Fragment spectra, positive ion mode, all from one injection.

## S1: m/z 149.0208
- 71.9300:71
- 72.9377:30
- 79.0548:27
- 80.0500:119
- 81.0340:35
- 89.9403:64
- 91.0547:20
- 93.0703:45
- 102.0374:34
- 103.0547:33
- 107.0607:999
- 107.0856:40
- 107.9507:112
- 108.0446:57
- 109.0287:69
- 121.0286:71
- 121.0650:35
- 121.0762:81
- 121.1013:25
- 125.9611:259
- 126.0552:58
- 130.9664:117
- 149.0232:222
The ion is C6H6NaO3+. Another ion of the same compound would help confirm this. Some main peaks are unassigned, so the spectrum may be mixed. Retention time: 290 s.

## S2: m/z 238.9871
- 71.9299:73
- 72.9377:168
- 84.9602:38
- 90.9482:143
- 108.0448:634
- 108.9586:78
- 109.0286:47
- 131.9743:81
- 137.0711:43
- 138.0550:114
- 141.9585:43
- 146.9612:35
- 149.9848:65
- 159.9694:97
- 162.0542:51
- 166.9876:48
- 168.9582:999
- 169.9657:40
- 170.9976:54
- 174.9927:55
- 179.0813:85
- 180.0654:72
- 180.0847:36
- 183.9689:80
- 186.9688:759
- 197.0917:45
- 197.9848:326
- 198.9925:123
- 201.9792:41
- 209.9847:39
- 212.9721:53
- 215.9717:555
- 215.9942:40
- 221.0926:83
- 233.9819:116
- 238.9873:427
Likely inorganic or metal-containing ion. Confidence 0.65. Retention time: 291 s.

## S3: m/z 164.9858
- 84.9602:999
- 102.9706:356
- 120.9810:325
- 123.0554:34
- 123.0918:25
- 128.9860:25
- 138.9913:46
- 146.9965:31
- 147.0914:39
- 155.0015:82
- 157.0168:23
Reads as calcium adduct ion (CaC6H5O3+). Confidence 0.83. Retention time: 292 s.

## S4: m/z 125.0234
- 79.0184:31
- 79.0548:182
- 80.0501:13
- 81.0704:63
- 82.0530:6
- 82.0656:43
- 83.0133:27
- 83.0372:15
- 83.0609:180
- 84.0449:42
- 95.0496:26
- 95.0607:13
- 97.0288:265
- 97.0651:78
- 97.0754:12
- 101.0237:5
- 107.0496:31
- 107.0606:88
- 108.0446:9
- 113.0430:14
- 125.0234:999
Tentative composition C6H5O3+. Retention time: 292 s.

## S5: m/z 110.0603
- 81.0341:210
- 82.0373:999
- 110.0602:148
The ion is C6H8NO+. This scan alone may not settle the call. Some main peaks are unassigned, so the spectrum may be mixed. Retention time: 293 s.

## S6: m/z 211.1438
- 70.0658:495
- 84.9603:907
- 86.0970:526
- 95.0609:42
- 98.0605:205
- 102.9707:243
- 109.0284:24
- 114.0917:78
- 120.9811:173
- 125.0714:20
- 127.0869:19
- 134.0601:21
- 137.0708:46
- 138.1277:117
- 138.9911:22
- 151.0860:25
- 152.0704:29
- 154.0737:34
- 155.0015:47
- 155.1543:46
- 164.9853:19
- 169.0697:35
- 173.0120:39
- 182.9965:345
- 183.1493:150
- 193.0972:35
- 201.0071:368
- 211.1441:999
The ion is C11H19N2O2+. Retention time: 293 s.

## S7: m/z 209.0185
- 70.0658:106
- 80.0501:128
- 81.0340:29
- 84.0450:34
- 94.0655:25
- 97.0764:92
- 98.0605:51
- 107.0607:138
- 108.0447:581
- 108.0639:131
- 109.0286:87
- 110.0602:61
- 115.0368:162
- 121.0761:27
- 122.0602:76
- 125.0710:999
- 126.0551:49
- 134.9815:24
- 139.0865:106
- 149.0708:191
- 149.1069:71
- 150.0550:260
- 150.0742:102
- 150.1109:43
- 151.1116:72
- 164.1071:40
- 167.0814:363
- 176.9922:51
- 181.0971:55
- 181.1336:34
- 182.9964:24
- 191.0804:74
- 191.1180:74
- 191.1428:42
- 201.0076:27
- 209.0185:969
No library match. No formula scored well. By mass alone: 109.0286 C6H5O2+. Retention time: 294 s.

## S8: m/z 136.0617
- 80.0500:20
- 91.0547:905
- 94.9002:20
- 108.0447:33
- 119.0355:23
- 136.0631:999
The ion is C5H6N5+. Retention time: 299 s.

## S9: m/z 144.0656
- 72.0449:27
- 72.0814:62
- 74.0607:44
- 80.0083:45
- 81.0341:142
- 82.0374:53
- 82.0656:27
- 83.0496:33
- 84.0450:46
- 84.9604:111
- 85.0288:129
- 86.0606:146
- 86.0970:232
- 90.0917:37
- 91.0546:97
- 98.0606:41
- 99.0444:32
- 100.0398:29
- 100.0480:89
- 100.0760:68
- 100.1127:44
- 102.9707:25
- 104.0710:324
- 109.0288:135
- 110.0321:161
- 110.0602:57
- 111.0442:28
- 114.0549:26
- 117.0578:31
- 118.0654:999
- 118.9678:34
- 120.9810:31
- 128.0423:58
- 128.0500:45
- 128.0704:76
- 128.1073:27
Tentative composition C6H10NO3+. Some main peaks are unassigned, so the spectrum may be mixed. Retention time: 302 s.

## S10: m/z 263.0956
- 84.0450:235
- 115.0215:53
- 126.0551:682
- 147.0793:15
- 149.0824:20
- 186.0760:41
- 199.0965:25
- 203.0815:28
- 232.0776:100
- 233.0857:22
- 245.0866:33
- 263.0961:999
The ion is C12H15N4OS+. Retention time: 302 s.

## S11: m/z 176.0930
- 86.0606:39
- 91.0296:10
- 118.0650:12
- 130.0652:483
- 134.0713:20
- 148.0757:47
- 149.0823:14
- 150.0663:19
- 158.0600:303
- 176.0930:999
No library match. No formula scored well. By mass alone: 130.0652 C9H8N+, 86.0606 C4H8NO+. Retention time: 303 s.

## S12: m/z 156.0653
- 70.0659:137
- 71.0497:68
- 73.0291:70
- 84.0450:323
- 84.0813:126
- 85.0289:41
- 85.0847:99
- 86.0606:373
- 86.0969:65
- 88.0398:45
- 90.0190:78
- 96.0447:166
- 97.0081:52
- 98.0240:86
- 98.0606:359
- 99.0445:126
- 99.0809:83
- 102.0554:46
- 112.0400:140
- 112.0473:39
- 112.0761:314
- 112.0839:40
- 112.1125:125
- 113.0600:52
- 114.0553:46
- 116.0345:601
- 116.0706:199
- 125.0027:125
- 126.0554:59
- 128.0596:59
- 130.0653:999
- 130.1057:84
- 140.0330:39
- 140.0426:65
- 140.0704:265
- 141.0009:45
The ion is C7H10NO3+. Confidence 1.00. Retention time: 304 s.
Assigned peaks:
  126.0554: C6H8NO2+ loss of CH2O
  116.0345: C4H6NO3+ loss of C3H4
  114.0553: C5H8NO2+ loss of C2H2O
  113.0600: C6H9O2+ loss of HNCO
  112.0761: C6H10NO+ loss of CO2
  112.0400: C5H6NO2+ loss of C2H4O
  102.0554: C4H8NO2+ loss of C3H2O
  99.0445: C5H7O2+ loss of C2H3NO
  98.0606: C5H8NO+ loss of C2H2O2
  98.0240: C4H4NO2+ loss of C3H6O
  96.0447: C5H6NO+ loss of C2H4O2
  90.0190: C2H4NO3+ loss of C5H6
  88.0398: C3H6NO2+ loss of C4H4O
  86.0606: C4H8NO+ loss of C3H2O2
  85.0289: C4H5O2+ loss of C3H5NO
  84.0813: C5H10N+ loss of C2O3
  84.0450: C4H6NO+ loss of C3H4O2
  73.0291: C3H5O2+ loss of C4H5NO
  71.0497: C4H7O+ loss of C3H3NO2
  70.0659: C4H8N+ loss of C3H2O3

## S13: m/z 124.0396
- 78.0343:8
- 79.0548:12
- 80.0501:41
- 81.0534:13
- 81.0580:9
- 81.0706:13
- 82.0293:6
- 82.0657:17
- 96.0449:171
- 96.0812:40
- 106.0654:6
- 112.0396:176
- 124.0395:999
Ion C6H6NO2+, likely [M+H]+ of C6H5NO2; structure open. Confidence 0.78. Retention time: 305 s.
Assigned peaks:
  124.0395: C6H6NO2+ precursor
  96.0449: C5H6NO+ loss of CO
  80.0501: C5H6N+ loss of CO2
  78.0343: C5H4N+ loss of CH2O2

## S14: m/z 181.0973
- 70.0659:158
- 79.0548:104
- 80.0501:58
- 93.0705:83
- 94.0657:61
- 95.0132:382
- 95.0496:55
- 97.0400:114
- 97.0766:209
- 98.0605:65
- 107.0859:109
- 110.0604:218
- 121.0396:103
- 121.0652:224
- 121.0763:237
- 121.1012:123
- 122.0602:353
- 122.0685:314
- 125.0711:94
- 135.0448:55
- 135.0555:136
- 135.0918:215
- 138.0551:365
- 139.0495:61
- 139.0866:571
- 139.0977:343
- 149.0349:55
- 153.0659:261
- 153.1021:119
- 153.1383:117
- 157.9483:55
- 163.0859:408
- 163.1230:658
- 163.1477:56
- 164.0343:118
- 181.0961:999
The ion is C9H13N2O2+. Confidence 0.99. Retention time: 306 s.
Assigned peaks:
  181.0961: C9H13N2O2+ precursor
  163.0859: C9H11N2O+ loss of H2O
  153.1021: C8H13N2O+ loss of CO
  153.0659: C7H9N2O2+ loss of C2H4
  139.0866: C7H11N2O+ loss of C2H2O
  139.0495: C6H7N2O2+ loss of C3H6
  138.0551: C7H8NO2+ loss of C2H5N
  135.0918: C8H11N2+ loss of CH2O2
  135.0555: C7H7N2O+ loss of C2H6O
  135.0448: C8H7O2+ loss of CH6N2
  125.0711: C6H9N2O+ loss of C3H4O
  122.0602: C7H8NO+ loss of C2H5NO
  121.0763: C7H9N2+ loss of C2H4O2
  121.0652: C8H9O+ loss of CH4N2O
  121.0396: C6H5N2O+ loss of C3H8O
  110.0604: C6H8NO+ loss of C3H5NO
  107.0859: C8H11+ loss of CH2N2O2
  98.0605: C5H8NO+ loss of C4H5NO
  97.0766: C5H9N2+ loss of C4H4O2
  97.0400: C4H5N2O+ loss of C5H8O
  95.0496: C6H7O+ loss of C3H6N2O
  95.0132: C5H3O2+ loss of C4H10N2
  94.0657: C6H8N+ loss of C3H5NO2
  93.0705: C7H9+ loss of C2H4N2O2
  80.0501: C5H6N+ loss of C4H7NO2
  79.0548: C6H7+ loss of C3H6N2O2
  70.0659: C4H8N+ loss of C5H5NO2

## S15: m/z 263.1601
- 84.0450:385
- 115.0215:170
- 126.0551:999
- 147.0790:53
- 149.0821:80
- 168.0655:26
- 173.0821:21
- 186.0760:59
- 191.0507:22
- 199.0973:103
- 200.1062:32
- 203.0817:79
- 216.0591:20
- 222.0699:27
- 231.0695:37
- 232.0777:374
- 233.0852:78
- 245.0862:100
Tentative composition C11H23N2O5+. Another ion of the same compound would help confirm this. Confidence 0.71. Retention time: 308 s.
Assigned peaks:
  199.0973: C10H15O4+ loss of CH8N2O
  186.0760: C8H12NO4+ loss of C3H11NO
  126.0551: C6H8NO2+ loss of C5H15NO3
  84.0450: C4H6NO+ loss of C7H17NO4

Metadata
MS platform: Q Exactive
Run type: medium control
Medium: YMS
Extract: methanol
Dataset: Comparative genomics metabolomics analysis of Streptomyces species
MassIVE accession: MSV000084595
